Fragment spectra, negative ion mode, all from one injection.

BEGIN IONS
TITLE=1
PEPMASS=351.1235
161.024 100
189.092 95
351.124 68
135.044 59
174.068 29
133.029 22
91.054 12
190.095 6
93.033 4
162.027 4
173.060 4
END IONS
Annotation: Ion formula C21H19O5-; adduct and structure open. Collision energy 27.5.

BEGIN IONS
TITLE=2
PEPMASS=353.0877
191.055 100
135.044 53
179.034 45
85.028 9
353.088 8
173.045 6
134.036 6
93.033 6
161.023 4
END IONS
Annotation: Best ion formula, uncertain: C16H17O9-. The call may need more than this one scan. Collision energy 27.5.

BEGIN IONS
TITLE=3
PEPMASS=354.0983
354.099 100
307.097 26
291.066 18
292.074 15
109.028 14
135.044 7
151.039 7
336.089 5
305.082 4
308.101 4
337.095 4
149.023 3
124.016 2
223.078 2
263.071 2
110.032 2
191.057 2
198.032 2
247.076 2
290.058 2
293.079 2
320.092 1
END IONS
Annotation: Ion C19H16NO6-, likely [M-H]- of C19H17NO6; structure open. Collision energy 27.5.

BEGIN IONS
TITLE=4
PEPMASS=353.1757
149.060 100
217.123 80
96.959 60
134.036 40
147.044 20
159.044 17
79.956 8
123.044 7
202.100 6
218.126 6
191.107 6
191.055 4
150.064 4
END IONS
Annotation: Ion C22H25O4-, likely [M-H]- of C22H26O4; structure open. Collision energy 27.5.

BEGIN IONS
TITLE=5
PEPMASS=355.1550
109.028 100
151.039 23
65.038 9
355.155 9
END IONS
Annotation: Best ion formula, uncertain: C21H23O5-. Collision energy 27.5.

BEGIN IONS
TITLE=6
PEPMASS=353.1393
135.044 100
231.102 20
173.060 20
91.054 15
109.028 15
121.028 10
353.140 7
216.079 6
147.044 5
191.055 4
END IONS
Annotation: Ion C21H21O5-, likely [M-H]- of C21H22O5; structure open. Collision energy 27.5.

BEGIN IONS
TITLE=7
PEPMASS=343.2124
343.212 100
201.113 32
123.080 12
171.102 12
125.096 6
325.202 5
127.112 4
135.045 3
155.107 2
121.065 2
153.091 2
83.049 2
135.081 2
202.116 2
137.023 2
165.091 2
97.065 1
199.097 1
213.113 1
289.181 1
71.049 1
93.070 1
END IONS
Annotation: Ion formula C18H31O6-; adduct and structure open. Collision energy 27.5.

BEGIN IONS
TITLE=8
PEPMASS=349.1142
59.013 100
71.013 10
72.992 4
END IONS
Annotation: Best ion formula, uncertain: C14H21O10-. Collision energy 27.5.

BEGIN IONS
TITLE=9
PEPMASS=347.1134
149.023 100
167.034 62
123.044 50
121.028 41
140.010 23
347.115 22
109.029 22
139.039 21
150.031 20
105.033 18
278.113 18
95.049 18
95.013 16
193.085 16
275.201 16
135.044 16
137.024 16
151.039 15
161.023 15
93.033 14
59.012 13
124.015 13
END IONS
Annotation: Ion C18H19O7-, likely [M-H]- of C18H20O7; structure open. Collision energy 27.5.

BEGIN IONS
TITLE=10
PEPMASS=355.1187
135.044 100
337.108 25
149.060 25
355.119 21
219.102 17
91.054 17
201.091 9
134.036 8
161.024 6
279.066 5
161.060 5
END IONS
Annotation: Ion C20H19O6-, likely [M-H]- of C20H20O6; structure open. Collision energy 27.5.

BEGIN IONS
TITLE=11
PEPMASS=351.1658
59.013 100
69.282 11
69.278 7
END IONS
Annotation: Best ion formula, uncertain: C15H27O9-. Collision energy 27.5.

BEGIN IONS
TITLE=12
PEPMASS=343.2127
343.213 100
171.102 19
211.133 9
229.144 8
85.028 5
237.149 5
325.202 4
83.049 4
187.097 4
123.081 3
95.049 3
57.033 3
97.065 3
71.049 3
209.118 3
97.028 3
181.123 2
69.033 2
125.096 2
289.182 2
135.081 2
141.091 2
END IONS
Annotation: The ion at 171.102 would be the monomer if this is a proton-bound dimer. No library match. No confident formula. Mass differences fit H2O to 325.202, 3 H2O to 289.182. Collision energy 27.5.

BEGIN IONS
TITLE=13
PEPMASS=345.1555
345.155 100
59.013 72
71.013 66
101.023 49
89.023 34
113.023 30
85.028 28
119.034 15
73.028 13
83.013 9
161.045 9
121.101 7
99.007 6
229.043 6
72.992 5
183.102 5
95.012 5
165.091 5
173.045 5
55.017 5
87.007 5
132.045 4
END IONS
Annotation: Best ion formula, uncertain: C16H25O8-. The call may need more than this one scan. Collision energy 27.5.

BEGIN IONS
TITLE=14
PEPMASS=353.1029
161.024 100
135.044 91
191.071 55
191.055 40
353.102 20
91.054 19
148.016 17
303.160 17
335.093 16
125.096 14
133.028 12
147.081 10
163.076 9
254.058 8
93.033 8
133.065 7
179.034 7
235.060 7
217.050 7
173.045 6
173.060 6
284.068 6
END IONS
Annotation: Ion formula C20H17O6-; adduct and structure open. Collision energy 27.5.

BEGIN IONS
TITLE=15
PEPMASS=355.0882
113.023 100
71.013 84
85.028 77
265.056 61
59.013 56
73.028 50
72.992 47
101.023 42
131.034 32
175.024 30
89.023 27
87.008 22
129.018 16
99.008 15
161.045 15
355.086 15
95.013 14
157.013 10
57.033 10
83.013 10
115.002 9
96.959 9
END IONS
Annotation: Ion C12H19O12-, likely [M-H]- of C12H20O12; structure open. Collision energy 27.5.

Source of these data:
Study organism: Morus alba
MS platform: Q Exactive
Study: Reference metabolome of Morus alba, several tissues, redundant spectra removed
